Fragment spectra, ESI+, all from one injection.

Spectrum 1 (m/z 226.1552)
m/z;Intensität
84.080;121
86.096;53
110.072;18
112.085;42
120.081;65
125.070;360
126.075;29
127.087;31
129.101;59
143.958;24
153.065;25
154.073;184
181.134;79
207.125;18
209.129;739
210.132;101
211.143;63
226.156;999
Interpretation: C11H20N3O2+; most likely C11H19N3O2 as [M+H]+. No structure assigned. Class: Carboxylic acids and derivatives. Confidence 0.87. It comes off at 32 s.
Fragment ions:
- 226.156 precursor
- 209.129 C11H17N2O2+
- 181.134 C10H17N2O+
- 154.073 C7H10N2O2+•
- 127.087 C6H11N2O+
- 125.070 C6H9N2O+
- 120.081 C8H10N+
- 86.096 C5H12N+
Candidates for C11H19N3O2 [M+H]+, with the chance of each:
- 0.39 NCCCCC1NC(=O)C2CCCN2C1=O
- 0.61 none of these

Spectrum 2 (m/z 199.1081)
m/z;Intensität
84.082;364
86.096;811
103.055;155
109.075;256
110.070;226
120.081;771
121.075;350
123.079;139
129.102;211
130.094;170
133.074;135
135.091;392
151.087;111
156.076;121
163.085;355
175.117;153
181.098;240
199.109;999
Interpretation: C9H15N2O3+; most likely C9H14N2O3 as [M+H]+. No structure assigned. Confidence 0.73. It comes off at 48 s.
Fragment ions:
- 199.109 precursor
- 181.098 C9H13N2O2+
- 151.087 C8H11N2O+
- 135.091 C8H11N2+
- 129.102 C6H13N2O+
- 121.075 C7H9N2+
- 120.081 C8H10N+
- 103.055 C8H7+
- 86.096 C5H12N+
- 84.082 C5H10N+
Candidates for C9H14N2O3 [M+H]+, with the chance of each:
- 0.41 2-Methyl-3-(2',3',4'-trihydroxybutyl)pyrazine, Cc1nccnc1CC(O)C(O)CO
- 0.10 4-(6-methylpyrazin-2-yl)butane-1,2,3-triol, Cc1cncc(CC(O)C(O)CO)n1
- 0.49 none of these

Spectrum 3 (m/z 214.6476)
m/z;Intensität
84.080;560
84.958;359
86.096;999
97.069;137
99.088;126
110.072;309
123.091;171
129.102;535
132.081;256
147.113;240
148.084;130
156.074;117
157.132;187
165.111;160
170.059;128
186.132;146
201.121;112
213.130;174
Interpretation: Unassigned. It comes off at 58 s.

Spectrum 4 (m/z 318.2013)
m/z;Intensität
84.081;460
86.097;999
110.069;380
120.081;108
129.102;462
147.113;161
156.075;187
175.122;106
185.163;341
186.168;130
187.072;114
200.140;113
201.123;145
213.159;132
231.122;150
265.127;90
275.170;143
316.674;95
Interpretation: Best ion formula, uncertain: C14H28N3O5+. A better scan would help confirm this. Confidence 0.86. It comes off at 59 s.
Fragment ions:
- 231.122 C11H19O5+
- 213.159 C11H21N2O2+
- 201.123 C9H17N2O3+
- 200.140 C9H18N3O2+
- 187.072 C7H11N2O4+
- 175.122 C11H15N2+
- 147.113 C6H15N2O2+
- 129.102 C6H13N2O+
- 120.081 C8H10N+
- 86.097 C5H12N+
- 84.081 C5H10N+
Candidates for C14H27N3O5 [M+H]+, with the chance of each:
- 0.08 Val-Ile-Ser, CCC(C)C(NC(=O)C(N)C(C)C)C(=O)NC(CO)C(=O)O
- 0.08 Leu-Val-Ser, CC(C)CC(N)C(=O)NC(C(=O)NC(CO)C(=O)O)C(C)C
- 0.08 Val-Leu-Ser, CC(C)CC(NC(=O)C(N)C(C)C)C(=O)NC(CO)C(=O)O
- 0.04 Ile-Ser-Val, CCC(C)C(N)C(=O)NC(CO)C(=O)NC(C(=O)O)C(C)C
- 0.04 Ile-Val-Ser, CCC(C)C(N)C(=O)NC(C(=O)NC(CO)C(=O)O)C(C)C
- 0.68 none of these

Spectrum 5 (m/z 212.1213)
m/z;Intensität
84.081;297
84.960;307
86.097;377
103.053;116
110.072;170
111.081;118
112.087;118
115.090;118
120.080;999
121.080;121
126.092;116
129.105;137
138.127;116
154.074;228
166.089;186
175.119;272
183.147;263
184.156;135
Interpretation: Best ion formula, uncertain: C10H18N3S+. A better scan would help confirm this. It comes off at 62 s.

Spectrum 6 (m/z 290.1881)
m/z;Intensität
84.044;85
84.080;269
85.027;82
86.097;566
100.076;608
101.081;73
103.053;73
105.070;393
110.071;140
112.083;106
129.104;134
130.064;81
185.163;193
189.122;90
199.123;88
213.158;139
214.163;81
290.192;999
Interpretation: Formula candidates: C14H29NO3P+, score 0.32. Small ions: 110.071 C5H8N3+, 105.070 C8H9+, 86.097 C5H12N+, 84.080 C5H10N+, 84.044 C4H6NO+. It comes off at 66 s.

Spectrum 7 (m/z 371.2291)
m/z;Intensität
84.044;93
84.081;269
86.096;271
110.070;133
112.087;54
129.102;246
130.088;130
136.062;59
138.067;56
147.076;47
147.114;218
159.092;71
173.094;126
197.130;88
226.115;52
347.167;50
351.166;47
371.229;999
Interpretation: Ion formula C17H31N4O5+; adduct and structure open. A better scan would help confirm this. Confidence 0.95. It comes off at 71 s.
Fragment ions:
- 371.229 precursor
- 197.130 C10H17N2O2+
- 159.092 C10H11N2+
- 138.067 C6H8N3O+
- 136.062 C4H10NO4+
- 129.102 C6H13N2O+
- 112.087 C5H10N3+
- 86.096 C5H12N+
- 84.081 C5H10N+
- 84.044 C4H6NO+

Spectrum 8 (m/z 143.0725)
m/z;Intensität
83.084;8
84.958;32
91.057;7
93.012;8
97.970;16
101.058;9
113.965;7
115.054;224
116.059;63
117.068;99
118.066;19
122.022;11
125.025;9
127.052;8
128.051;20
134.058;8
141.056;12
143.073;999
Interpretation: Small ions: 115.054 C9H7+. It comes off at 82 s.

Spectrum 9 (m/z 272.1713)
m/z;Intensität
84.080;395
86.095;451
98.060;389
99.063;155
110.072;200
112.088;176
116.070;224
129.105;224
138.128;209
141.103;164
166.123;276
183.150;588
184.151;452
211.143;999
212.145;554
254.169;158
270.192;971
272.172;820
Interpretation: Small ions: 141.103 C7H13N2O+, 84.080 C5H10N+. It comes off at 82 s.

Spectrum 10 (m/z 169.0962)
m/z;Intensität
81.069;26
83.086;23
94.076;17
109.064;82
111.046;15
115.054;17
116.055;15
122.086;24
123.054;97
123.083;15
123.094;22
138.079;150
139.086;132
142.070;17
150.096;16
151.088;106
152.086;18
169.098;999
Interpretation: Precursor loses CH2O to 139.086, C2H6O to 123.054. Small ions: 83.086 C6H11+. It comes off at 90 s.

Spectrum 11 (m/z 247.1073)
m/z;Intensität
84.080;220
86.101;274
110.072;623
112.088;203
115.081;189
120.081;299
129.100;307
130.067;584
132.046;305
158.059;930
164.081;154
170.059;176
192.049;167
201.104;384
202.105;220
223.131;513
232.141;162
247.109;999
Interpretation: Ion formula C13H15N2O3+; adduct and structure open. A better scan would help confirm this. It comes off at 92 s.

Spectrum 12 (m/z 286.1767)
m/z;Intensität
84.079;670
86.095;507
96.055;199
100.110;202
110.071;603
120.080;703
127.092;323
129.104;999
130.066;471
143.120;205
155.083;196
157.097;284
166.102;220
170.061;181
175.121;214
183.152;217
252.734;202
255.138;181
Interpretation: Best ion formula, uncertain: C13H24N3O4+. A better scan would help confirm this. It comes off at 98 s.

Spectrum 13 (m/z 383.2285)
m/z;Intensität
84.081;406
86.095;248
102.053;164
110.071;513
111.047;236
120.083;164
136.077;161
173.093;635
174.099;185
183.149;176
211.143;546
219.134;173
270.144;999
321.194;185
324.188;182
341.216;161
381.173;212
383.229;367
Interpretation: Best ion formula, uncertain: C18H31N4O5+. A better scan would help confirm this. Confidence 0.74. It comes off at 101 s.
Fragment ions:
- 383.229 precursor
- 321.194 C16H25N4O3+
- 270.144 C12H20N3O4+
- 219.134 C9H19N2O4+
- 211.143 C11H19N2O2+
- 183.149 C10H19N2O+
- 173.093 C7H13N2O3+
- 110.071 C5H8N3+
- 84.081 C5H10N+

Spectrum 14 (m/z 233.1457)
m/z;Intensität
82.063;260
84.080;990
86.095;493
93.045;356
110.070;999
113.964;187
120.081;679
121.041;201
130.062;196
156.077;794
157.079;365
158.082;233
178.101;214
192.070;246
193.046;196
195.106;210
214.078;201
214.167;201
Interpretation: Not annotated. It comes off at 104 s.

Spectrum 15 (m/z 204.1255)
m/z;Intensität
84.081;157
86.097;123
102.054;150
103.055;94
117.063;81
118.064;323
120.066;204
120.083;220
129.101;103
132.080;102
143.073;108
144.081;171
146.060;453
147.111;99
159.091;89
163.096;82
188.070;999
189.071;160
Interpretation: Small ions: 144.081 C10H10N+, 86.097 C5H12N+, 84.081 C5H10N+. It comes off at 107 s.

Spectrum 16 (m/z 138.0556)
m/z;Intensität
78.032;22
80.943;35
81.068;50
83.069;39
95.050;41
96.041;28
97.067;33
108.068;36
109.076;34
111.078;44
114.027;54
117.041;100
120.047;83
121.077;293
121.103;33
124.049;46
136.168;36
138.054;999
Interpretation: Ion formula C7H8NO2+; adduct and structure open. A better scan would help confirm this. It comes off at 108 s.

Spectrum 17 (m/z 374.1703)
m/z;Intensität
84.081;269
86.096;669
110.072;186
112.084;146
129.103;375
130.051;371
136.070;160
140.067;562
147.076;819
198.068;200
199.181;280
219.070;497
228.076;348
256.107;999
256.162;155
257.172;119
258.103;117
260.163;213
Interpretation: C17H25N3NaO5+; most likely C17H25N3O5 as [M+Na]+. No structure assigned. Another ion of the same compound would help confirm this. Confidence 0.72. It comes off at 120 s.
Fragment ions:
- 260.163 C14H23NNaO2+
- 228.076 C10H11N3NaO2+
- 199.181 C11H23N2O+
- 198.068 C13H10O2+•
- 147.076 C5H11N2O3+
- 130.051 C5H8NO3+
- 129.103 C6H13N2O+
- 112.084 C3H11N3Na+
- 110.072 C5H8N3+
- 86.096 C5H12N+
- 84.081 C5H10N+

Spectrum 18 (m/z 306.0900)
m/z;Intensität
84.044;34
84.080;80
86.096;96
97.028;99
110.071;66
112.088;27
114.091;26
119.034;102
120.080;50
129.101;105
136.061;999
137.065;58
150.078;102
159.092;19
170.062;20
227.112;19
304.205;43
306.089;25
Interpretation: Small ions: 120.080 C8H10N+, 110.071 C5H8N3+, 86.096 C5H12N+. It comes off at 129 s.

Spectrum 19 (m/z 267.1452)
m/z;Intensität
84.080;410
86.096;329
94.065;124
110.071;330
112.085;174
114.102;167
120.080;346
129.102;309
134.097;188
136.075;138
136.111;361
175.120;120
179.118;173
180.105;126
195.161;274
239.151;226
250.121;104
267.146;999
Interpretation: Best ion formula, uncertain: C12H19N4O3+. Confidence 0.76. It comes off at 134 s.
Fragment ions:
- 267.146 precursor
- 250.121 C12H16N3O3+
- 239.151 C11H19N4O2+
- 195.161 C10H19N4+
- 179.118 C10H15N2O+
- 175.120 C6H15N4O2+
- 136.111 C9H14N+
- 136.075 C8H10NO+
- 134.097 C9H12N+
- 129.102 C6H13N2O+
- 114.102 C5H12N3+
- 110.071 C5H8N3+
- 94.065 C6H8N+
- 86.096 C5H12N+

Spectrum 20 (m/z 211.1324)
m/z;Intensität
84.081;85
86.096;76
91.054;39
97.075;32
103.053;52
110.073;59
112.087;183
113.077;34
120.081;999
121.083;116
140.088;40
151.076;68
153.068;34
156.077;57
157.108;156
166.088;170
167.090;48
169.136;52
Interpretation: Small ions: 86.096 C5H12N+. It comes off at 135 s.

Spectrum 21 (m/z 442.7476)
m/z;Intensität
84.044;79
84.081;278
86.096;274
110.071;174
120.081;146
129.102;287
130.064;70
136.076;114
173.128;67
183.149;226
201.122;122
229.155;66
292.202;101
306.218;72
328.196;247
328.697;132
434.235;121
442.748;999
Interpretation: Small ions: 120.081 C8H10N+, 110.071 C5H8N3+, 86.096 C5H12N+, 84.081 C5H10N+, 84.044 C4H6NO+. It comes off at 142 s.

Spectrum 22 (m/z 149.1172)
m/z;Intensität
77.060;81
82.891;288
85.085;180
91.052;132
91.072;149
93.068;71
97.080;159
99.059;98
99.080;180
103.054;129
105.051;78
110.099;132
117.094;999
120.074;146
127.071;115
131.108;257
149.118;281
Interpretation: Best ion formula, uncertain: C7H17O3+. Some main peaks are unassigned, so the spectrum may be mixed. It comes off at 143 s.

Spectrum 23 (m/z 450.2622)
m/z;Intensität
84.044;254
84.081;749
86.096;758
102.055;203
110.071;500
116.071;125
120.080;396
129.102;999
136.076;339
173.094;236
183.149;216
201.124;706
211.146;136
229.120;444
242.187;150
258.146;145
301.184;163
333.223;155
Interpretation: Small ions: 136.076 C8H10NO+, 120.080 C8H10N+, 116.071 C5H10NO2+, 110.071 C5H8N3+, 102.055 C4H8NO2+, 86.096 C5H12N+, 84.081 C5H10N+, 84.044 C4H6NO+. It comes off at 143 s.

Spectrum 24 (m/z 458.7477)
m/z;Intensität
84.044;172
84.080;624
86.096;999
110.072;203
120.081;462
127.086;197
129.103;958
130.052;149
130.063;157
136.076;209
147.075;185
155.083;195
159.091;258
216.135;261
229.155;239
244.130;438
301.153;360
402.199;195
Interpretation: Small ions: 120.081 C8H10N+, 86.096 C5H12N+, 84.080 C5H10N+, 84.044 C4H6NO+. It comes off at 149 s.

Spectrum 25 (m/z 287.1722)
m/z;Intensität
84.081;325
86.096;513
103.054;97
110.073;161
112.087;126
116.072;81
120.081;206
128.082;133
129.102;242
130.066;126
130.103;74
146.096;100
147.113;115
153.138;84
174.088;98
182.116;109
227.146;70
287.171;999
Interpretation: C12H23N4O4+; most likely C12H22N4O4 as [M+H]+. No structure assigned. Class: Carboxylic acids and derivatives. A better scan would help confirm this. Confidence 0.89. It comes off at 150 s.
Fragment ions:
- 287.171 precursor
- 182.116 C8H14N4O+•
- 174.088 C6H12N3O3+
- 153.138 C9H17N2+
- 147.113 C6H15N2O2+
- 146.096 C10H12N+
- 130.066 C9H8N+
- 129.102 C6H13N2O+
- 128.082 C5H10N3O+
- 120.081 C8H10N+
- 116.072 C5H10NO2+
- 112.087 C5H10N3+
- 103.054 C8H7+
- 86.096 C5H12N+
- 84.081 C5H10N+

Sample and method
Source: Eggerthella lenta
MS platform: maXis
Study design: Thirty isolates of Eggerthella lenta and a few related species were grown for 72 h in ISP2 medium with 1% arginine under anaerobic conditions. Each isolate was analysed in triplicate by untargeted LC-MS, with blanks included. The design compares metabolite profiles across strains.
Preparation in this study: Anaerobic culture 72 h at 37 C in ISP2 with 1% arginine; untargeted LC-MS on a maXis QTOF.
Strain: W1BHI6
Method: maXis
Setting: anaerobic, 37 C
Medium: ISP2 with 1% arginine
Time: 72 h
Title: UCSF E lenta cultures of 30 isolates
MassIVE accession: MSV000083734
